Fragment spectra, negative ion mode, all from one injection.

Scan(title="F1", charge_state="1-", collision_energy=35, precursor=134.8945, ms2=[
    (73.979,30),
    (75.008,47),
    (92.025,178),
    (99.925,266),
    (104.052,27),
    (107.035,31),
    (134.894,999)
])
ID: Likely inorganic or metal-containing ion. This scan alone may not settle the call. RT 510 s.

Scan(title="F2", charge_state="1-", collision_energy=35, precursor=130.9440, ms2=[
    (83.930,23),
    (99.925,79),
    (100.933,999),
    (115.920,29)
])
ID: Likely inorganic or metal-containing ion. RT 508 s.

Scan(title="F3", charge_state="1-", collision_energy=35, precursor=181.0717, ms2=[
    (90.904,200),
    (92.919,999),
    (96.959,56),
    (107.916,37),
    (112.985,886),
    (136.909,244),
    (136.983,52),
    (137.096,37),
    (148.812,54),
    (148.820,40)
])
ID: Tentative composition C6H13O6-. This scan alone may not settle the call. Some main peaks are unassigned, so the spectrum may be mixed. The spectrum may be mixed. RT 509 s.

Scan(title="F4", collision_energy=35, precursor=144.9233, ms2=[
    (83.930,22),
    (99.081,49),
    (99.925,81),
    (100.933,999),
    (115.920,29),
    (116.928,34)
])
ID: Likely inorganic or metal-containing ion. RT 510 s.

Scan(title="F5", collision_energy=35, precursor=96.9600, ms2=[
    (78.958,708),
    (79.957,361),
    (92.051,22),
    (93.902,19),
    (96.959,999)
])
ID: Likely inorganic or metal-containing ion. RT 512 s.

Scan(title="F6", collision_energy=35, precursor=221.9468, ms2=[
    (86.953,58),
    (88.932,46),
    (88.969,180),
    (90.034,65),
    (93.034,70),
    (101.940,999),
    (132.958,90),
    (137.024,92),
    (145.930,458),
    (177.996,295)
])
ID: Likely inorganic or metal-containing ion. RT 508 s.

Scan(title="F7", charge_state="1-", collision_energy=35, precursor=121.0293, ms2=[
    (56.004,38),
    (68.895,35),
    (92.026,276,"C6H4O-•"),
    (93.034,40,"C6H5O- loss of CO"),
    (121.029,999,"C7H5O2- (precursor)")
])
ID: Tentatively 4-hydroxybenzaldehyde, O=Cc1ccc(O)cc1 or a related isomer (C7H6O2, [M-H]-). Class: Organooxygen compounds. RT 508 s.
Structure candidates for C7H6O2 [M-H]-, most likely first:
- 4-hydroxybenzaldehyde, O=Cc1ccc(O)cc1, p=0.41
- 3-Hydroxybenzaldehyde, O=Cc1cccc(O)c1, p=0.10
- 2-Hydroxybenzaldehyde, O=Cc1ccccc1O, p=0.05
- not listed, p=0.44

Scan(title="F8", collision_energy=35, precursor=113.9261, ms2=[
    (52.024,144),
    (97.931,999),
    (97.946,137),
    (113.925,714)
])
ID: Likely inorganic or metal-containing ion. This scan alone may not settle the call. RT 510 s.

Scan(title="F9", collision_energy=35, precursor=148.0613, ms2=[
    (70.029,752,"C3H4NO- loss of C2H6O3"),
    (90.962,193),
    (120.066,999,"C4H10NO3- loss of CO"),
    (130.835,199)
])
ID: Likely formula C5H11NO4 ([M-H]-, ion C5H10NO4-). This scan alone may not settle the call. RT 510 s.
Structure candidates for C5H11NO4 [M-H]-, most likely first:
- N-[1,3-dihydroxy-2-(hydroxymethyl)propan-2-yl]formamide, O=CNC(CO)(CO)CO, p=0.31
- N-(2,3,4-trihydroxybutyl)formamide, O=CNCC(O)C(O)CO, p=0.03
- not listed, p=0.66

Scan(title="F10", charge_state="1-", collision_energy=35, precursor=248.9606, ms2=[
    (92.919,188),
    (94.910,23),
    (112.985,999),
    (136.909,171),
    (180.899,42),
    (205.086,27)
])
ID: Likely inorganic or metal-containing ion. This scan alone may not settle the call. RT 511 s.

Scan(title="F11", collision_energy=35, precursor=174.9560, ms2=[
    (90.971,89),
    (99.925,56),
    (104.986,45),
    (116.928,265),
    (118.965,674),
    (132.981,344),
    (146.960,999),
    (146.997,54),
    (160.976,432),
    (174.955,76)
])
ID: Likely calcium adduct ion: CaC3H3O6-. RT 511 s.

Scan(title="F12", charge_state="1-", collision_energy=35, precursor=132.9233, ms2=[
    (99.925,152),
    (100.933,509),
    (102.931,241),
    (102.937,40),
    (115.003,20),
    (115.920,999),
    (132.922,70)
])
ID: Likely inorganic or metal-containing ion. RT 508 s.

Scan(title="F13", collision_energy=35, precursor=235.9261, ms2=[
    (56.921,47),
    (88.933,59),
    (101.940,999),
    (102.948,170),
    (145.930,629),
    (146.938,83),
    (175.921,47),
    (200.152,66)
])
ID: Likely inorganic or metal-containing ion. RT 510 s.

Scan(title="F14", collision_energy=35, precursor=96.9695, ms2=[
    (65.946,23),
    (78.958,999,"CClO2- loss of H2O"),
    (79.957,440)
])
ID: Tentative composition CH2ClO3-. This scan alone may not settle the call. The spectrum may be mixed. RT 510 s.
Structure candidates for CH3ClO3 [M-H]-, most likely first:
- chloromethanetriol, OC(O)(O)Cl, p=0.26
- not listed, p=0.74

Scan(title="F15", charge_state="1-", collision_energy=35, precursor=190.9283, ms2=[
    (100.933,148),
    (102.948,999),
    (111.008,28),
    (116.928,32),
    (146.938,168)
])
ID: Likely inorganic or metal-containing ion. RT 511 s.

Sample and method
Organism: Homo sapiens
Instrument: Thermo Fusion Tribrid Orbitrap
Run details: clinical group: ulcerative colitis; treatment: before FMT-AID; material: colon biopsy; sample source: Biopsy; factor: Pre-FMT; chromatography: Reversed phase; ACQUITY UPLC CSH C18 (100 x 1 mm, 1.7 um)
Project: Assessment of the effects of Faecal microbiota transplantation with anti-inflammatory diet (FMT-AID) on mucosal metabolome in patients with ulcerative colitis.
